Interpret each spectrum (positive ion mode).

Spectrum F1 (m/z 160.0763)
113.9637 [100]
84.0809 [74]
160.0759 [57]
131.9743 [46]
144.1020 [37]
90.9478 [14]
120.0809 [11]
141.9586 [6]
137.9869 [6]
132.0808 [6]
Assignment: Tentative composition C10H10NO+. May be an in-source fragment. Some main peaks are unassigned, so the spectrum may be mixed. RT = 0.5 min

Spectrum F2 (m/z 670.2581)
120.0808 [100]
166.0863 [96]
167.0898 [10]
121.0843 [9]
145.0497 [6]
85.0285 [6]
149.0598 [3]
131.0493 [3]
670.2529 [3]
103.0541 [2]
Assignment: Fragments with one fitting formula: 120.0808 C8H10N+, 85.0285 C4H5O2+. RT = 0.5 min

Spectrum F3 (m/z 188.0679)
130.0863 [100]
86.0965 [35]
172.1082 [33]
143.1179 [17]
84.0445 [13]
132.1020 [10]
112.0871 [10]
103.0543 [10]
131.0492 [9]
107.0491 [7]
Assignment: The ion is C9H11NNaO2+. This ion alone may not settle the call. Some main peaks are unassigned, so the spectrum may be mixed. RT = 0.6 min

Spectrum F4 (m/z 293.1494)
84.0809 [100] <C5H10N+>
293.1490 [21] <C15H21N2O4+ precursor>
120.0808 [12] <C8H10N+ (loss of C7H11NO4)>
85.0841 [6]
Assignment: Tentative composition C15H21N2O4+. RT = 0.6 min

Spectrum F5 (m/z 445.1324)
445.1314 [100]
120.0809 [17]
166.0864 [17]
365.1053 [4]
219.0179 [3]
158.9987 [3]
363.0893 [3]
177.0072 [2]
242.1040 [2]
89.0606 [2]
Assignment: Fragments with one fitting formula: 120.0809 C8H10N+, 89.0606 C4H9O2+. Candidate ion formulas, none certain: C24H21N4O3S+ (97% of fragment height). RT = 0.6 min

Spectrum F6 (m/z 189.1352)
130.0863 [100] <C6H12NO2+ (loss of CH5N3)>
189.1347 [83] <C7H17N4O2+ precursor>
86.0965 [45] <C5H12N+ (loss of C2H5N3O2)>
172.1081 [35] <C7H14N3O2+ (loss of NH3)>
143.1180 [26]
167.9770 [21]
132.1019 [19] <C6H14NO2+ (loss of CH3N3)>
139.9822 [11]
112.0871 [9] <C5H10N3+ (loss of C2H7NO2)>
120.0808 [9]
Assignment: Ion C7H17N4O2+, likely [M+H]+ of C7H16N4O2; structure open. RT = 0.6 min

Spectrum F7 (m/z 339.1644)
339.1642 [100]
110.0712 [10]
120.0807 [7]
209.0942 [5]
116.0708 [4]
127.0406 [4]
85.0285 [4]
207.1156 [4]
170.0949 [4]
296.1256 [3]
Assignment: Fragments with one fitting formula: 120.0807 C8H10N+, 116.0708 C5H10NO2+, 85.0285 C4H5O2+. Candidate ion formulas, none certain: C15H23N4O5+ (68% of fragment height). RT = 0.6 min

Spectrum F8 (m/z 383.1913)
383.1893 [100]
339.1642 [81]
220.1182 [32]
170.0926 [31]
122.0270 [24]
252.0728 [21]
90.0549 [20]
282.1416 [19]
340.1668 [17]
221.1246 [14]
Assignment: Fragments with one fitting formula: 90.0549 C3H8NO2+. RT = 0.6 min

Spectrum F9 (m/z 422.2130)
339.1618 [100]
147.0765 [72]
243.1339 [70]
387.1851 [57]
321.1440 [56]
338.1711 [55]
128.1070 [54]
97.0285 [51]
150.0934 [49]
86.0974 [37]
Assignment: Fragments with one fitting formula: 86.0974 C5H12N+. RT = 0.6 min

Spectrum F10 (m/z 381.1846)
220.1181 [100] <C9H18NO5+ (loss of C6H11NO4)>
90.0550 [42] <C3H8NO2+>
202.1074 [27] <C9H16NO4+ (loss of C6H13NO5)>
170.0925 [23]
184.0968 [16] <C9H14NO3+ (loss of C6H15NO6)>
339.1639 [15] <C14H27O9+ (loss of CH2N2)>
110.0713 [11]
86.0966 [9] <C5H12N+>
116.0341 [8] <C4H6NO3+>
297.1441 [8] <C14H21N2O5+ (loss of CH8O4)>
Assignment: Tentative composition C15H29N2O9+. This scan alone may not settle the call. RT = 0.6 min

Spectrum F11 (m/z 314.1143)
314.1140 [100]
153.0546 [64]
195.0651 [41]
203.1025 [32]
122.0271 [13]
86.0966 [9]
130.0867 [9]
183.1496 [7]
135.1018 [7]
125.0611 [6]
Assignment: Fragments with one fitting formula: 135.1018 C6H15O3+, 130.0867 C6H12NO2+, 86.0966 C5H12N+. RT = 0.6 min

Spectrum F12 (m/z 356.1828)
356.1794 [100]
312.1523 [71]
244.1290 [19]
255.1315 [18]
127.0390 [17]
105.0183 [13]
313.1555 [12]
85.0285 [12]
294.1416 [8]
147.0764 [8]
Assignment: Fragments with one fitting formula: 105.0183 C3H5O4+, 85.0285 C4H5O2+. RT = 0.7 min

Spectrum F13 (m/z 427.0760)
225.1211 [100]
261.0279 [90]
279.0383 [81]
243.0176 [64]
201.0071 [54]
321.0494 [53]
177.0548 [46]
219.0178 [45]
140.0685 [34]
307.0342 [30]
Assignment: Unassigned. RT = 0.7 min

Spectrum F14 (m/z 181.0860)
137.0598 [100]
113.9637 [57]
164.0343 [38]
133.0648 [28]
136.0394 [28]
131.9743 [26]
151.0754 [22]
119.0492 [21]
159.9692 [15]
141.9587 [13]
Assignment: The ion is C10H13O3+. Some main peaks are unassigned, so the spectrum may be mixed. RT = 0.7 min

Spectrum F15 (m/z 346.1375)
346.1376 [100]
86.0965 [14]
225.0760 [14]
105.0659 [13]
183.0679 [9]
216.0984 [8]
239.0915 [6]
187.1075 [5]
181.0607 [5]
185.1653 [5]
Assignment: Fragments with one fitting formula: 86.0965 C5H12N+. RT = 0.7 min

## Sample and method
Sample origin: Zea mays
Acquired on: Q-Exactive
Preparation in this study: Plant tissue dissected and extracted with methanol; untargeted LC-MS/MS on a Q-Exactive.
Material: corn plant tissue
Treatment: untreated control
Extract: methanol
Data set: Corn-Bacillus Interaction V
